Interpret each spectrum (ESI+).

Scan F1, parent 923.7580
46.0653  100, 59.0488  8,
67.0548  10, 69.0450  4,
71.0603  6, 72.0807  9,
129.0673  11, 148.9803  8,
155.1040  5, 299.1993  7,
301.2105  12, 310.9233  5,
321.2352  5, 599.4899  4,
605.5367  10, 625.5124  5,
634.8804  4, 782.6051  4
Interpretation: Fragments with one fitting formula: 72.0807 C4H10N+, 71.0603 C3H7N2+, 67.0548 C5H7+, 59.0488 C3H7O+, 46.0653 C2H8N+. No formula scored well. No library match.

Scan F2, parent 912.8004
59.0615  8, 60.0567  4,
60.0812  100, 61.0536  5,
136.0478  9, 158.9606  6,
298.2017  5 C16H28NO4+, 572.8251  6,
572.8773  4, 894.8376  5,
912.7875  42
Interpretation: Best ion formula, uncertain: C58H106NO6+. Confidence 0.59.

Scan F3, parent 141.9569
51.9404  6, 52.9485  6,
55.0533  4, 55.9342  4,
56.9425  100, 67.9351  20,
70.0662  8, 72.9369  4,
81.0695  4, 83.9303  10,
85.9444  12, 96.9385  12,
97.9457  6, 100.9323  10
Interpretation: Reads as inorganic or metal-containing ion. A better scan would help confirm this. Confidence 0.63.

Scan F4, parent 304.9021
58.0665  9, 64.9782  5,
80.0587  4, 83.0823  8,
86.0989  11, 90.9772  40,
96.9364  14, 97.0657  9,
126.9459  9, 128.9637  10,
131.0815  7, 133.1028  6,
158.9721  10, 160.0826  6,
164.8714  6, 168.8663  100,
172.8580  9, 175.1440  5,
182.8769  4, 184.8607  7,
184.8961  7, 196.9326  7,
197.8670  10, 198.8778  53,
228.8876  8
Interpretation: Reads as inorganic or metal-containing ion. Confidence 0.80.

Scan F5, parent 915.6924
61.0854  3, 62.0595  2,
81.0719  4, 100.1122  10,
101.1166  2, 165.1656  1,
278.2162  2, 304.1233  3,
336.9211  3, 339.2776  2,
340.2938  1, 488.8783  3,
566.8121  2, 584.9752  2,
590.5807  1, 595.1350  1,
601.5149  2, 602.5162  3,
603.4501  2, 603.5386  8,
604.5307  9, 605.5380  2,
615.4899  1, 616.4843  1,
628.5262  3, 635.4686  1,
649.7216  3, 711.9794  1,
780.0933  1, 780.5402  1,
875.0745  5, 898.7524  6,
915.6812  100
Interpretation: Fragments with one fitting formula: 100.1122 C6H14N+, 62.0595 C2H8NO+. No formula scored well. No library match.

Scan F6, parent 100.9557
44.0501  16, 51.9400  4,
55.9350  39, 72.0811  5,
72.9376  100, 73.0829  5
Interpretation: Reads as inorganic or metal-containing ion. A better scan would help confirm this. Confidence 0.78.

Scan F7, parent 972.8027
46.0660  100, 47.0698  11,
74.0943  10, 120.0831  5,
121.0499  12 C4H9O4+, 226.9526  6,
394.0807  7, 492.8876  6,
497.8668  6, 576.5007  6 C36H66NO4+,
599.4897  5, 603.4473  6,
690.9930  4, 691.4816  4,
853.7115  7, 907.7815  5,
972.7887  13 precursor
Interpretation: Best ion formula, uncertain: C63H106NO6+. Likely class: Glycerolipids. Confidence 0.78.

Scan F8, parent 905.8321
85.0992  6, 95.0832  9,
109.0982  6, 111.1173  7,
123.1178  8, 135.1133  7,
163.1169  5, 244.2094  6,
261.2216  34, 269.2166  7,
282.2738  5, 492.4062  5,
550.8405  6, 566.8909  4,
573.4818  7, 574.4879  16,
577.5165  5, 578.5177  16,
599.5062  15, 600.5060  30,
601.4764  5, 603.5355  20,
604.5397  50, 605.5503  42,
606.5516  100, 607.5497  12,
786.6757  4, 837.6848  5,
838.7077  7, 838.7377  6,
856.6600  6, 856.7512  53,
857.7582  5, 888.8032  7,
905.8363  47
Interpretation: Fragments with one fitting formula: 123.1178 C9H15+, 111.1173 C8H15+. No formula scored well. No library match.

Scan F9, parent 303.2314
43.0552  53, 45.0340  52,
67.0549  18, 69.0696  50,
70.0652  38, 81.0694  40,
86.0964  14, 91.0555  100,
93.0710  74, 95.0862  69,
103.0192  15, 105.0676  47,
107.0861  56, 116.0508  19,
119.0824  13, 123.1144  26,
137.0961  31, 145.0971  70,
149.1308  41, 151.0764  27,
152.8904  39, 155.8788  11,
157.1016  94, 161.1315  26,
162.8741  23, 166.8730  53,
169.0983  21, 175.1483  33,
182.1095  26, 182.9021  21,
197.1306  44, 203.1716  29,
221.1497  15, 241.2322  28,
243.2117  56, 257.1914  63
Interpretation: Precursor loses C2H4O2 to 243.2117. Fragments with one fitting formula: 157.1016 C12H13+, 107.0861 C8H11+, 95.0862 C7H11+, 93.0710 C7H9+, 86.0964 C5H12N+, 81.0694 C6H9+, 70.0652 C4H8N+, 69.0696 C5H9+, 67.0549 C5H7+, 45.0340 C2H5O+, 43.0552 C3H7+. No formula scored well. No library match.

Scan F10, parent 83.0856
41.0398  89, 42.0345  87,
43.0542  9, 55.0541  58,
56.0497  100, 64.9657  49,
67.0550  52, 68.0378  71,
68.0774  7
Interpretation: The ion is C6H11+. Some main peaks are unassigned, so the spectrum may be mixed.

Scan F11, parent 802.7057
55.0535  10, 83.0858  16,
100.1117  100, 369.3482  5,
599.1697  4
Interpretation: Fragments with one fitting formula: 100.1117 C6H14N+, 83.0858 C6H11+, 55.0535 C4H7+. No formula scored well. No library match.

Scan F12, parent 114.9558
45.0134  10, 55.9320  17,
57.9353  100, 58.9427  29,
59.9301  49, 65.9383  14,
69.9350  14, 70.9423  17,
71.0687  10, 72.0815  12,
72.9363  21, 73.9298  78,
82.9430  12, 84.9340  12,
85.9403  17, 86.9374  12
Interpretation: Reads as inorganic or metal-containing ion. Confidence 0.80.

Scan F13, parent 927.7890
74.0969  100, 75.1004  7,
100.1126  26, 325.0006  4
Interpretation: Fragments with one fitting formula: 100.1126 C6H14N+, 74.0969 C4H12N+. No formula scored well. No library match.

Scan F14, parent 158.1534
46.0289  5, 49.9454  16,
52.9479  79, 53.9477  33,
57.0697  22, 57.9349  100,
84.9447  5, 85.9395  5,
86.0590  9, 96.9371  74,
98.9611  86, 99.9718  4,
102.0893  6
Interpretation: Best ion formula, uncertain: C9H20NO+. The call may need more than this one scan. Some main peaks are unassigned, so the spectrum may be mixed.

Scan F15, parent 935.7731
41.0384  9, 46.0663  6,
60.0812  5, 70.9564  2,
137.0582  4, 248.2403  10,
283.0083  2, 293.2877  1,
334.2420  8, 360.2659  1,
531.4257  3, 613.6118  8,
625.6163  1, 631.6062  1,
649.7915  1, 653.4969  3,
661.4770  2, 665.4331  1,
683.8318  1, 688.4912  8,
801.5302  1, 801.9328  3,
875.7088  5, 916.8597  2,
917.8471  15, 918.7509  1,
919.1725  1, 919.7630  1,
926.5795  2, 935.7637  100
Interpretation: Fragments with one fitting formula: 60.0812 C3H10N+, 46.0663 C2H8N+, 41.0384 C3H5+. No formula scored well. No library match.

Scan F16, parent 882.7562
43.0542  34 C3H7+, 93.0703  22 C7H9+,
95.0836  17, 131.0847  69 C10H11+,
133.0983  10, 145.1016  32 C11H13+,
175.1443  13, 203.1770  25,
209.1512  29, 259.2053  27 C18H27O+,
267.2158  27, 269.2234  9,
287.2399  30, 325.2697  12,
549.4766  64, 561.4869  96 C36H65O4+,
562.4909  17, 573.4851  27 C37H65O4+,
575.4988  17 C37H67O4+, 585.4824  25 C38H65O4+,
587.4947  12, 595.4621  14,
597.4575  12, 609.5040  10 C37H69O6+,
610.8155  16, 611.5008  20 C40H67O4+,
623.5002  34 C41H67O4+, 637.5172  11 C42H69O4+,
661.7516  10, 742.5994  9 C46H80NO6+,
814.5348  14, 825.6787  10,
847.7213  9 C56H95O5+ (H2O + NH3 lost), 850.4771  10,
865.7266  31 C56H97O6+ (NH3 lost), 882.7432  100 precursor
Interpretation: Best ion formula, uncertain: C56H100NO6+. Likely class: Glycerolipids. Confidence 0.89.

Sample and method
Organism or sample type: Homo sapiens
Mass spectrometer: 6545 Q-TOF LC/MS
Data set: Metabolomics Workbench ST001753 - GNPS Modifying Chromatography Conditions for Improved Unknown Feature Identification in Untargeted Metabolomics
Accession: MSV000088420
